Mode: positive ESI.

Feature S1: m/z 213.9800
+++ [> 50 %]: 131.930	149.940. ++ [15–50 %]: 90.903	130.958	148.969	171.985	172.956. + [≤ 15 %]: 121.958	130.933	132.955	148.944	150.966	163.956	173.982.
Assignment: Likely inorganic or metal-containing ion. Retention time: 11.9 min.

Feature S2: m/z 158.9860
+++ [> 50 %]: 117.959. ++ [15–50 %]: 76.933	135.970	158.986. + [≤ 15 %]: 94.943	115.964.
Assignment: Likely inorganic or metal-containing ion. Retention time: 11.8 min.

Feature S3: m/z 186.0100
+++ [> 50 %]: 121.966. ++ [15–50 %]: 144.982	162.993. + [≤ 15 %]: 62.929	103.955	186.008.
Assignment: Likely inorganic or metal-containing ion. Retention time: 11.8 min.

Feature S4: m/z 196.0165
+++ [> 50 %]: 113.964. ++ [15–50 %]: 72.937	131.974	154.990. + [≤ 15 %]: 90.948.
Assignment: Likely inorganic or metal-containing ion. Retention time: 11.9 min.

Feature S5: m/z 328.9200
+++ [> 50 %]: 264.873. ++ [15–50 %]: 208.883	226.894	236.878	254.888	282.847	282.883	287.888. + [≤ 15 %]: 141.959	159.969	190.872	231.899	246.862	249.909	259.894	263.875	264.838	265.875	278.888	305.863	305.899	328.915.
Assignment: Likely inorganic or metal-containing ion. Retention time: 11.9 min.

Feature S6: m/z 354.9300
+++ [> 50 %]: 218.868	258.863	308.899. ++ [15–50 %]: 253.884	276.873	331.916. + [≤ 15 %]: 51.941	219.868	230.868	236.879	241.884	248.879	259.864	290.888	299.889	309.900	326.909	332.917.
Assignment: Likely inorganic or metal-containing ion. Retention time: 11.8 min.

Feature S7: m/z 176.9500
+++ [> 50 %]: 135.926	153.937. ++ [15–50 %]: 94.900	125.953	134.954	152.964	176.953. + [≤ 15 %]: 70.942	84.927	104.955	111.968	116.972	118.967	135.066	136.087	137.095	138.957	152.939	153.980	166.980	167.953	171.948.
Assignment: Likely inorganic or metal-containing ion. Retention time: 11.9 min.

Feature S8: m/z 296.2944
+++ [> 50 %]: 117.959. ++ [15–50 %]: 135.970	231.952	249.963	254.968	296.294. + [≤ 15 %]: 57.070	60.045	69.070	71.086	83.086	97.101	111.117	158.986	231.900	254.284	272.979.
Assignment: Best ion formula, uncertain: C19H38NO+. This spectrum alone may not be enough to confirm it. Some main peaks are unassigned, so the spectrum may be mixed. Retention time: 11.8 min.

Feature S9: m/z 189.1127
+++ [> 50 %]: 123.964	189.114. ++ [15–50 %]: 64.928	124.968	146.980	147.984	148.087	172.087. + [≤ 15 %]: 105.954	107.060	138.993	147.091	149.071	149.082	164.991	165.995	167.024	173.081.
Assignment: The ion is C10H13N4+. A better scan would help confirm this. Retention time: 11.8 min.

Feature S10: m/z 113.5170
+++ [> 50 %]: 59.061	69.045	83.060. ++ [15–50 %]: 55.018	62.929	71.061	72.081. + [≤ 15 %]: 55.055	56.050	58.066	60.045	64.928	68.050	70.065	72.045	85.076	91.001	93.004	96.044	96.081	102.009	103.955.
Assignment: No confident match or formula. Retention time: 11.8 min.

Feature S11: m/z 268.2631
+++ [> 50 %]: 268.263 [C17H34NO+ precursor]. ++ [15–50 %]: 57.070 [C4H9+]	60.045 [C2H6NO+]	69.070 [C5H9+]	83.086 [C6H11+]	97.101 [C7H13+]	226.253 [C15H32N+ (C2H2O lost)]. + [≤ 15 %]: 55.055 [C4H7+]	71.086 [C5H11+]	83.930	85.101 [C6H13+]	111.117 [C8H15+]	117.936	125.132 [C9H17+]	125.964	139.148 [C10H19+]	155.975	172.978	178.991	187.097	195.993	227.256.
Assignment: Likely formula C17H33NO ([M+H]+, ion C17H34NO+). Retention time: 11.8 min.
Structure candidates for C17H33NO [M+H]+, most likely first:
  N-[(E)-pentadec-2-enyl]acetamide, CCCCCCCCCCCCC=CCNC(C)=O (26%)
  other (74%)

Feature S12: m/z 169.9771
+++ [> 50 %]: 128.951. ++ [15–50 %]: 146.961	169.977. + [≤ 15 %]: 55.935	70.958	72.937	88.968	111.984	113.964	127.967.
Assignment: Likely inorganic or metal-containing ion. Retention time: 11.8 min.

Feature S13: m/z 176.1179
+++ [> 50 %]: 176.118 [C10H14N3+ precursor]. + [≤ 15 %]: 95.060 [C5H7N2+ (C5H7N lost)]	107.060 [C6H7N2+ (C4H7N lost)]	133.076 [C8H9N2+ (C2H5N lost)]	134.071 [C7H8N3+ (C3H6 lost)]	135.055	135.066	135.091 [C8H11N2+ (C2H3N lost)]	135.926	136.087 [C7H10N3+ (C3H4 lost)]	136.099 [C8H12N2+•]	137.094 [C7H11N3+•]	138.957	148.087 [C8H10N3+ (C2H4 lost)]	149.107 [C9H13N2+ (HCN lost)]	153.937	153.980	158.071	159.066	159.092 [C10H11N2+ (NH3 lost)]	160.086 [C9H10N3+ (CH4 lost)]	161.095 [C9H11N3+•].
Assignment: Best ion formula, uncertain: C10H14N3+. Retention time: 11.8 min.

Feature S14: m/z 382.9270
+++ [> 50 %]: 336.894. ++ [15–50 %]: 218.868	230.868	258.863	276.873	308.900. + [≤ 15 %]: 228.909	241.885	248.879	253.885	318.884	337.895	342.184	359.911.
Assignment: Likely inorganic or metal-containing ion. Retention time: 11.8 min.

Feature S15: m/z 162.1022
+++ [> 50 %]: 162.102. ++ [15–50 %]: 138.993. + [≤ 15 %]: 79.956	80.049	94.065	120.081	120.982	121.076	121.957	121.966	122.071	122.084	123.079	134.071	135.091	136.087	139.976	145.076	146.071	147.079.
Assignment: The ion is C9H12N3+. A better scan would help confirm this. Retention time: 11.8 min.

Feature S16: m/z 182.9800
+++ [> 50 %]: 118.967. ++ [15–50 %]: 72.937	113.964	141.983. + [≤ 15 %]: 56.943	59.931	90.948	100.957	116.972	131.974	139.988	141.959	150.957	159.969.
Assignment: Likely inorganic or metal-containing ion. Retention time: 11.8 min.

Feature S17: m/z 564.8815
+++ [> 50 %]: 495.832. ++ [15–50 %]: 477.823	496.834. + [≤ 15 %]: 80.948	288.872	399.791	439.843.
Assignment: Likely inorganic or metal-containing ion. Retention time: 11.8 min.

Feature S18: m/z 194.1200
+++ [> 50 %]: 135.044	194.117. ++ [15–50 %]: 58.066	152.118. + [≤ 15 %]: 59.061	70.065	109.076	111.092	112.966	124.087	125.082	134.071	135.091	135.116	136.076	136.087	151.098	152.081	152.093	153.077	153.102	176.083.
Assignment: By mass alone: 58.066 C3H8N+. Retention time: 11.8 min.

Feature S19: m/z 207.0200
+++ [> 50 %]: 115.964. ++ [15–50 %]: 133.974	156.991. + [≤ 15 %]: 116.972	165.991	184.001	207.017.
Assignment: Likely inorganic or metal-containing ion. A better scan would help confirm this. Retention time: 11.8 min.

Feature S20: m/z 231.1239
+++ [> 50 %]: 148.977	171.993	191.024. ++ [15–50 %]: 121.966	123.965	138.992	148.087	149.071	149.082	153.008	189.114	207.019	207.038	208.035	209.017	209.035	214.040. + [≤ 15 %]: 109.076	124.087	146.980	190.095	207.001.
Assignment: The ion is C12H15N4O+. A better scan would help confirm this. Some main peaks are unassigned, so the spectrum may be mixed. Retention time: 11.8 min.

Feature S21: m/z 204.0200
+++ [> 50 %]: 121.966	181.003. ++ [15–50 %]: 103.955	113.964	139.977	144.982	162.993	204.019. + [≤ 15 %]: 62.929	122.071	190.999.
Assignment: Likely metal adduct ion. Retention time: 11.8 min.

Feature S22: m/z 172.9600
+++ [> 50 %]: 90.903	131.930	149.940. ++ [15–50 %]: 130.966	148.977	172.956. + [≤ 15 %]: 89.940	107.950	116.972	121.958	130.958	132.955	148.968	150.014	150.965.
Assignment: Likely inorganic or metal-containing ion. Retention time: 11.8 min.

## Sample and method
Organism or sample type: Mus musculus
Instrument: Q Exactive
Strain: C57BL/6N
Treatment: sleep deprivation
Material: serum
Method: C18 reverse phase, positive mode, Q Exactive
Extract: methanol-water (4:1)
Title: ONR Primary - plasma
MassIVE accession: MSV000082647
